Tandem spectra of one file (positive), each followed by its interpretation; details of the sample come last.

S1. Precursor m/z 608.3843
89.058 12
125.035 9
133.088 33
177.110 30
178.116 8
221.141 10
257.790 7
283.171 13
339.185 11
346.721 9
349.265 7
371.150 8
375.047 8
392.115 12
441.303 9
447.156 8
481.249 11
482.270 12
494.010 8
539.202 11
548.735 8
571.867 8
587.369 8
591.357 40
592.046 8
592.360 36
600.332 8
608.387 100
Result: Tentative composition C26H58NO14+. A better scan would help confirm this. tR 166 s.

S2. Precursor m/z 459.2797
87.043 17 C4H7O2+
89.060 44 C4H9O2+
90.062 12
133.086 67 C6H13O3+
134.086 18
161.116 20 C8H17O3+
175.971 11
177.112 67 C8H17O4+
178.090 6
191.013 10
219.120 14
222.156 19
232.002 12
283.024 8
283.174 11 C12H27O7+
296.200 15
297.244 12 C18H33O3+
327.218 19 C18H31O5+
328.139 16
331.225 12
337.207 15
353.207 3
371.222 8
442.268 12
459.279 100 C20H43O11+ precursor
Result: [M+H]+ of C20H42O11, probably decaethylene glycol, OCCOCCOCCOCCOCCOCCOCCOCCOCCOCCO. Class: Organooxygen compounds. (p = 0.83). tR 168 s.
Chance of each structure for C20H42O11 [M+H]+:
83% decaethylene glycol, OCCOCCOCCOCCOCCOCCOCCOCCOCCOCCO
17% not listed

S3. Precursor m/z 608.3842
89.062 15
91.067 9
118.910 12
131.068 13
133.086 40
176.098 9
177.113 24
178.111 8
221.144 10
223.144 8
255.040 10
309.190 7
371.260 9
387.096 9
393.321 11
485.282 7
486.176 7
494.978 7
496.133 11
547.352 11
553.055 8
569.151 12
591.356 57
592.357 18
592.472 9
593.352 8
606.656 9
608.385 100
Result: C26H54O14, seen as [M+NH4]+; assigned to HO-PEG13-OH, OCCOCCOCCOCCOCCOCCOCCOCCOCCOCCOCCOCCOCCO. tR 168 s.

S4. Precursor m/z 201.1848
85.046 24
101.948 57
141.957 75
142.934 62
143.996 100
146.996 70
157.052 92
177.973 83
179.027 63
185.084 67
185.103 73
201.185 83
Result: The ion is C12H25O2+. A better scan would help confirm this. Some main peaks are unassigned, so the spectrum may be mixed. tR 168 s.

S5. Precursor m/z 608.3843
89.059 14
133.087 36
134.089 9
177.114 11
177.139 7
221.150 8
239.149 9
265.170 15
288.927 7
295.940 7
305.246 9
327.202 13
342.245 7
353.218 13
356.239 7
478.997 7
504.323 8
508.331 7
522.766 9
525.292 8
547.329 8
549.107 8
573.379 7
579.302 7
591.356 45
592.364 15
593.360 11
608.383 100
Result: Tentative composition C26H58NO14+. A better scan would help confirm this. tR 170 s.

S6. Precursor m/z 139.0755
91.054 12 C7H7+ (CH4O2 lost)
93.068 27
94.075 4
94.129 1
95.049 49 C6H7O+ (C2H4O lost)
96.052 7
96.080 4
102.047 3
103.052 6
103.866 3
104.055 3
106.039 3
111.041 2
120.954 2
121.064 100 C8H9O+ (H2O lost)
122.068 12
123.016 3
125.039 4
126.931 2
130.829 3
139.076 34 C8H11O2+ precursor
Result: Likely formula C8H10O2 ([M+H]+, ion C8H11O2+). A better scan would help confirm this. (p = 0.80). tR 171 s.
Chance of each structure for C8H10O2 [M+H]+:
10% Anisyl alcohol, COc1ccc(CO)cc1
90% not listed

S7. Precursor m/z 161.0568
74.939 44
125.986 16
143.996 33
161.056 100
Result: The ion is C8H10NaO2+. This ion alone may not settle the call. tR 172 s.

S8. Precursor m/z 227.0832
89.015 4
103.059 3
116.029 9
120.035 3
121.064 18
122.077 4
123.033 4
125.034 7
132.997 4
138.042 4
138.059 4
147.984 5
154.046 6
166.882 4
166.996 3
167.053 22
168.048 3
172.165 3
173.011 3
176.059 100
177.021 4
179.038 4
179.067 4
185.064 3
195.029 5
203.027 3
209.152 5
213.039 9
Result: Candidate ion formulas, none certain: C13H11N2O2+ 0.19. tR 174 s.

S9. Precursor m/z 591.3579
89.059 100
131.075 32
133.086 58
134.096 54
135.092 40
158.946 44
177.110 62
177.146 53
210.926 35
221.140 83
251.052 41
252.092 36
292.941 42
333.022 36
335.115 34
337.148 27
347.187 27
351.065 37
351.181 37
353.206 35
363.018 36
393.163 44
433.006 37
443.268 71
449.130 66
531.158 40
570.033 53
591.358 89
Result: [M+H]+ of C26H54O14, probably HO-PEG13-OH, OCCOCCOCCOCCOCCOCCOCCOCCOCCOCCOCCOCCOCCO. Some main peaks are unassigned, so the spectrum may be mixed. tR 175 s.

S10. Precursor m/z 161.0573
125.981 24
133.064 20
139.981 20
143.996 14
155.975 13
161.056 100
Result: The ion is C8H10NaO2+. This ion alone may not settle the call. tR 175 s.

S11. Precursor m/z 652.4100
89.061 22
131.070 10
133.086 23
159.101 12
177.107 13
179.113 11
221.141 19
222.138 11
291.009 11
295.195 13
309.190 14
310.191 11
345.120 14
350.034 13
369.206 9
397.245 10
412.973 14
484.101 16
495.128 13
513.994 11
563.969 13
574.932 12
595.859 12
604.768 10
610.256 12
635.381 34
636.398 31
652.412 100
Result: Tentative composition C28H62NO15+. tR 177 s.

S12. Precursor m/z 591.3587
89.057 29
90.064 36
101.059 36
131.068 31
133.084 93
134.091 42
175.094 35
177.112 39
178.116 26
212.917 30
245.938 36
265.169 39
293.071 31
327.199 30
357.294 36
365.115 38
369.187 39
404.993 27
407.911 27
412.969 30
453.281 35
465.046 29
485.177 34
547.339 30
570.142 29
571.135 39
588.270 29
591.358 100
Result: Tentative composition C26H55O14+. A better scan would help confirm this. Some main peaks are unassigned, so the spectrum may be mixed. tR 177 s.

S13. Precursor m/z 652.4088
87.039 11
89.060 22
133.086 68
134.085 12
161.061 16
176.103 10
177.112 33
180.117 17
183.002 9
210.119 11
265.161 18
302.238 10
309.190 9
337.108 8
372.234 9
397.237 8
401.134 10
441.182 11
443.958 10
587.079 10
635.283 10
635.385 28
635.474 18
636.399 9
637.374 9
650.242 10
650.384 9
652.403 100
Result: Neutral losses: NH3 to 635.385. Small ions: 89.060 C4H9O2+. Often a marker: 89.060 (polyethylene glycol unit); isomers are possible. tR 178 s.

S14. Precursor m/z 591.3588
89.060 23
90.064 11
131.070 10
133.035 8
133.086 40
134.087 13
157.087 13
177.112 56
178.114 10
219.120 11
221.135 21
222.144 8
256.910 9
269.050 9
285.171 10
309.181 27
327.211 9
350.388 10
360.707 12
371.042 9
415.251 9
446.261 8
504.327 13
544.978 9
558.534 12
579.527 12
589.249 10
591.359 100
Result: [M+H]+ of C26H54O14, probably HO-PEG13-OH, OCCOCCOCCOCCOCCOCCOCCOCCOCCOCCOCCOCCOCCO. tR 179 s.

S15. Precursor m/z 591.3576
87.041 8
89.059 26 C4H9O2+
93.931 7
131.073 10
133.084 71 C6H13O3+
134.087 7
151.098 7
175.095 8
176.121 8
177.112 39 C8H17O4+
178.117 13
221.137 14 C10H21O5+
263.152 8
266.176 8
309.190 12 C14H29O7+
309.243 10 C19H33O3+
327.196 7
347.206 7
353.217 12 C16H33O8+
354.224 7
441.265 9
459.291 8 C24H43O8+
523.689 7
547.339 7
557.125 7
560.566 8
573.370 11
591.359 100 C26H55O14+ precursor
Result: [M+H]+ of C26H54O14, probably HO-PEG13-OH, OCCOCCOCCOCCOCCOCCOCCOCCOCCOCCOCCOCCOCCO. Class: Organooxygen compounds. (p = 0.85). tR 181 s.
Chance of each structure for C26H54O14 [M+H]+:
85% HO-PEG13-OH, OCCOCCOCCOCCOCCOCCOCCOCCOCCOCCOCCOCCOCCO
15% not listed

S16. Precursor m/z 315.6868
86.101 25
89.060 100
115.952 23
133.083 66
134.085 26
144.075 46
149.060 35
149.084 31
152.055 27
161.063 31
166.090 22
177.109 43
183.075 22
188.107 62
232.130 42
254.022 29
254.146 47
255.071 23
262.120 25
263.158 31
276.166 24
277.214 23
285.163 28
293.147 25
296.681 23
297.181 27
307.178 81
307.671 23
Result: Small ions: 89.060 C4H9O2+. Often a marker: 89.060 (polyethylene glycol unit); isomers are possible. tR 181 s.

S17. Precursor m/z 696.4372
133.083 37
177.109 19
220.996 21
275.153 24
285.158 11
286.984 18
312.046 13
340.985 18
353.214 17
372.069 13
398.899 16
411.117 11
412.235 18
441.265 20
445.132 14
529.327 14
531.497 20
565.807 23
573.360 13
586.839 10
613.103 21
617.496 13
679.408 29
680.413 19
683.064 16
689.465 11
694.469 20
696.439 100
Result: Tentative composition C30H66NO16+. A better scan would help confirm this. tR 184 s.

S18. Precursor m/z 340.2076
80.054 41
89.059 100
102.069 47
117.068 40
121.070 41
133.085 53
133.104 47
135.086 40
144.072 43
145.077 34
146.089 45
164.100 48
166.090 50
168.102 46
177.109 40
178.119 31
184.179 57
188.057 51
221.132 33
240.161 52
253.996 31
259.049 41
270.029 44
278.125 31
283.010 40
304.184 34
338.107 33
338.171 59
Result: Neutral losses: 2 H2O to 304.184. Small ions: 89.059 C4H9O2+. Often a marker: 89.059 (polyethylene glycol unit); isomers are possible. tR 184 s.

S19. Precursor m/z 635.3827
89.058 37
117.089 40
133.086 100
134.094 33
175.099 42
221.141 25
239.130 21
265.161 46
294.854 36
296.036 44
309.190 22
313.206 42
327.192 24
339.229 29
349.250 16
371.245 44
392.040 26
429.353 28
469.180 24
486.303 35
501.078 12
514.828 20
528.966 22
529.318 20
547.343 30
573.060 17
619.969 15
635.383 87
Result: Tentative composition C28H59O15+. A better scan would help confirm this. tR 184 s.

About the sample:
Source given for the study: Homo sapiens
MS platform: maXis
Method: UPLC-Q-TOF maXis positive mode
Material: personal beauty product
Title: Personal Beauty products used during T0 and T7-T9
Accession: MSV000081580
